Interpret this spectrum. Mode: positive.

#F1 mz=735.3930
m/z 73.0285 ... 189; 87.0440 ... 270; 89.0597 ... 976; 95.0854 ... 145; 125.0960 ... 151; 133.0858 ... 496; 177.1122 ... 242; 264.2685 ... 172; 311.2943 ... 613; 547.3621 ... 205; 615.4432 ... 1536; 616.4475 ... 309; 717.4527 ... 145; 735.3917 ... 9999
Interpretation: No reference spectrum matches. No formula scored well. Fragments with one fitting formula: 133.0858 C6H13O3+, 125.0960 C8H13O+, 95.0854 C7H11+, 89.0597 C4H9O2+, 87.0440 C4H7O2+, 73.0285 C3H5O2+. Commonly read as 133.0858 (polyethylene glycol unit), 89.0597 (polyethylene glycol unit), though other structures fit. tR 7.8 min.

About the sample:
Source given for the study: built environment
Mass spectrometer: Q Exactive
Run details: method: C18 positive ESI Q Exactive Plus; surface location: water_fountain; setting: teaching building; extract: 50% ethanol; material: metal surface swab
Dataset: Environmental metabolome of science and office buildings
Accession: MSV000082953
